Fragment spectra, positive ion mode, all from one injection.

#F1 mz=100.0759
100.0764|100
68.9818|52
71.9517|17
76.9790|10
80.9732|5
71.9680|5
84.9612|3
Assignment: Best ion formula, uncertain: C5H10NO+. Eluted at 273 s.

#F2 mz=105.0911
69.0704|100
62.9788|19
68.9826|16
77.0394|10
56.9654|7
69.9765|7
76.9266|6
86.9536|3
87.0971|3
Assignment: Best ion formula, uncertain: C5H13O2+. A better scan would help confirm this. (p = 0.69). Eluted at 226 s.
Candidates for C5H12O2 [M+H]+, with the chance of each: neopentyl glycol, CC(C)(CO)CO 20%; not listed 80%
Peak assignments: 69.0704 C5H9+ (loss of 2 H2O)

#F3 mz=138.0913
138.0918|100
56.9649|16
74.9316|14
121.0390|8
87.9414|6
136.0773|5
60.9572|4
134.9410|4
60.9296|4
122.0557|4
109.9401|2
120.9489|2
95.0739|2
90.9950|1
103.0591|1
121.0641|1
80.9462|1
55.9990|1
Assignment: Best ion formula, uncertain: C8H12NO+. Eluted at 246 s.

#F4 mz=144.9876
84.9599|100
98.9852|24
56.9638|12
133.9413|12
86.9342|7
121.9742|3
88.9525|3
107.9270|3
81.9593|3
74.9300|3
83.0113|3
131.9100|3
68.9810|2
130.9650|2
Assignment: Likely inorganic or metal-containing ion. (p = 0.80). Eluted at 350 s.

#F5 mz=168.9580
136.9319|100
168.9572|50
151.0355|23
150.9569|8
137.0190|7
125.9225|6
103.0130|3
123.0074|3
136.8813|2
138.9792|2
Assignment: Likely inorganic or metal-containing ion. A better scan would help confirm this. (p = 0.78). Eluted at 343 s.

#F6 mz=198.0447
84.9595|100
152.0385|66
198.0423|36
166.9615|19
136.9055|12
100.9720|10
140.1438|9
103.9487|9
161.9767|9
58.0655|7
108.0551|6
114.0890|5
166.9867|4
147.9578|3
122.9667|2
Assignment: Neutral losses: CH2O2 to 152.0385. Eluted at 373 s.

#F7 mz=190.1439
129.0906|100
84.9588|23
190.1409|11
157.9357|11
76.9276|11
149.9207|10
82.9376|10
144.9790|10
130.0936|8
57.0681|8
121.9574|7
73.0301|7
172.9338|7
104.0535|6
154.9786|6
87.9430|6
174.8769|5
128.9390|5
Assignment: Best ion formula, uncertain: C9H20NO3+. (p = 0.65). Eluted at 366 s.
Peak assignments: 73.0301 C3H5O2+ (loss of C6H15NO); 129.0906 C7H13O2+ (loss of C2H7NO)

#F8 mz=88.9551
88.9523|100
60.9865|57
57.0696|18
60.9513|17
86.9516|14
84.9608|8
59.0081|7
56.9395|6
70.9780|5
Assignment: Likely inorganic or metal-containing ion. (p = 0.80). Eluted at 297 s.

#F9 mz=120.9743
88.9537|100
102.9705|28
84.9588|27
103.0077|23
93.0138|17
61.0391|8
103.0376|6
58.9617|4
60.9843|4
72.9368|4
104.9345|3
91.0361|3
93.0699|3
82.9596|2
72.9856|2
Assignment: Likely inorganic or metal-containing ion. (p = 0.80). Eluted at 359 s.

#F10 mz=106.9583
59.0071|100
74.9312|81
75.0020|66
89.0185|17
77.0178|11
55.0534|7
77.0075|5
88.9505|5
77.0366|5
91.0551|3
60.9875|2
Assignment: Neutral losses: CH4O to 74.9312. Eluted at 309 s.

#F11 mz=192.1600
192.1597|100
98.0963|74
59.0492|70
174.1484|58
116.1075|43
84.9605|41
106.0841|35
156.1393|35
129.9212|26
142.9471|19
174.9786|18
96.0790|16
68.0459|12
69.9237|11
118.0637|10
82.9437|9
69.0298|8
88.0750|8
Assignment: [M+H]+ of C9H21NO3; best candidate, uncertain: Triisopropanolamine, CC(O)CN(CC(C)O)CC(C)O. (p = 0.61). Eluted at 234 s.
Candidates for C9H21NO3 [M+H]+, with the chance of each: Triisopropanolamine, CC(O)CN(CC(C)O)CC(C)O 61%; not listed 39%
Peak assignments: 59.0492 C3H7O+ (loss of C6H15NO2); 88.0750 C4H10NO+ (loss of C5H12O2); 98.0963 C6H12N+ (loss of C3H10O3); 116.1075 C6H14NO+ (loss of C3H8O2); 156.1393 C9H18NO+ (loss of 2 H2O); 174.1484 C9H20NO2+ (loss of H2O); 192.1597 C9H22NO3+ precursor

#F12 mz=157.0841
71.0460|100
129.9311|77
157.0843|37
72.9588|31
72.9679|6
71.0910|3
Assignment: Ion formula C6H14NaO3+; adduct and structure open. Another ion of the same compound would help confirm this. Eluted at 314 s.

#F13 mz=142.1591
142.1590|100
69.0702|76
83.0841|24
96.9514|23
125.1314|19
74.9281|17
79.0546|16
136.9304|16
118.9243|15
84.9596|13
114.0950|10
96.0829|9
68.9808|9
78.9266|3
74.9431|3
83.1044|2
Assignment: Ion formula C9H20N+; adduct and structure open. Eluted at 301 s.

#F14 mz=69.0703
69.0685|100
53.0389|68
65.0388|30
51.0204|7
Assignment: Ion formula C5H9+; adduct and structure open. (p = 1.00). Eluted at 226 s.
Peak assignments: 53.0389 C4H5+ (loss of CH4); 69.0685 C5H9+ precursor

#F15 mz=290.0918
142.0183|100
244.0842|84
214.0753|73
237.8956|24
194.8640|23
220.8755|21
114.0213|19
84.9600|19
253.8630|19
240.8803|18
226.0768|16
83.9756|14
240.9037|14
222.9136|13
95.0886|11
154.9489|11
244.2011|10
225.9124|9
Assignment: Neutral losses: CH2O2 to 244.0842, CH2O2 + H2O to 226.0768. Eluted at 289 s.

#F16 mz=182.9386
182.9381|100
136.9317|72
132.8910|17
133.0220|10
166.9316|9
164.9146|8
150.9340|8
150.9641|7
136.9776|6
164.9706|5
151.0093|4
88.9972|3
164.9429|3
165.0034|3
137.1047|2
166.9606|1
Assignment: Likely inorganic or metal-containing ion. (p = 0.80). Eluted at 243 s.

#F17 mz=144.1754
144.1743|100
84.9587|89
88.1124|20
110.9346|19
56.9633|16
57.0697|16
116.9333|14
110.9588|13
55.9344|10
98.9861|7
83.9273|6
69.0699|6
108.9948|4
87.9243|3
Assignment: Best ion formula, uncertain: C9H22N+. Much of the strong signal is not assigned to this ion. Eluted at 353 s.

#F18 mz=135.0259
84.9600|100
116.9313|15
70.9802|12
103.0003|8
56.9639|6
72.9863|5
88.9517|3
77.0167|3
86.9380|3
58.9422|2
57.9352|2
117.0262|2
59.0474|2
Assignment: Likely inorganic or metal-containing ion. (p = 0.80). Eluted at 252 s.

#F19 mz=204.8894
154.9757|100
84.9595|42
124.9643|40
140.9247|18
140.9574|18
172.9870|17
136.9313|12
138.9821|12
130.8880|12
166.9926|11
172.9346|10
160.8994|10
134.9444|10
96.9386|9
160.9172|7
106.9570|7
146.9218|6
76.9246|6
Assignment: Likely inorganic or metal-containing ion. (p = 0.80). Eluted at 348 s.

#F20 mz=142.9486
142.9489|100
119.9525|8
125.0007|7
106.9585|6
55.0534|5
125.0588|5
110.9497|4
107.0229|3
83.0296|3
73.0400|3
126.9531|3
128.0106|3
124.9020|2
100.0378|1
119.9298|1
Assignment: Unknown. Eluted at 256 s.

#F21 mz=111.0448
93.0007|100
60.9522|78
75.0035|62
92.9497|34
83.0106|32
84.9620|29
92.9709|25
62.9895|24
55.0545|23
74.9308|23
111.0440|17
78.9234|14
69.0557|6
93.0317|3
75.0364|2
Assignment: Best ion formula, uncertain: C6H7O2+. Much of the strong signal is not assigned to this ion. Eluted at 300 s.

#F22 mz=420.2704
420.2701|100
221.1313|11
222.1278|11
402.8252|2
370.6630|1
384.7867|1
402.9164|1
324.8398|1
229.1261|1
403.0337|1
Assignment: Candidate ion formulas, none certain: C28H35FNO+ 0.86. If right, neutral C28H34FNO, [M+H]+. Eluted at 239 s.

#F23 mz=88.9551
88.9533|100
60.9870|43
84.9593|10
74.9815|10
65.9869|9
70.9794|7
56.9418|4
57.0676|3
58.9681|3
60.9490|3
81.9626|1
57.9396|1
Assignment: Likely inorganic or metal-containing ion. (p = 0.80). Eluted at 318 s.

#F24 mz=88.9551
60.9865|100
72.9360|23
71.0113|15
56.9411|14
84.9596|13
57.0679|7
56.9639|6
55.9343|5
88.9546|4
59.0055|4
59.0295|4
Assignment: Likely inorganic or metal-containing ion. (p = 0.80). Eluted at 256 s.

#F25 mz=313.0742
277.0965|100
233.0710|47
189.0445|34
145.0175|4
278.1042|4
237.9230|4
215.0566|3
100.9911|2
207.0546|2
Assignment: Candidate ion formulas, none certain: C17H14ClN2O2+ 0.47. Neutral losses: HCl to 277.0965. Eluted at 336 s.

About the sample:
Mass spectrometer: 6545 Q-TOF LC/MS
Study design: Bronchoalveolar lavage fluid from mice with or without induced acute respiratory distress syndrome (ARDS) was profiled by untargeted LC-MS/MS. ARDS mice received sham, LPS, or engineered extracellular vesicles (IL4 or IL10) treatments, compared with healthy controls.
Run type: blank
Title: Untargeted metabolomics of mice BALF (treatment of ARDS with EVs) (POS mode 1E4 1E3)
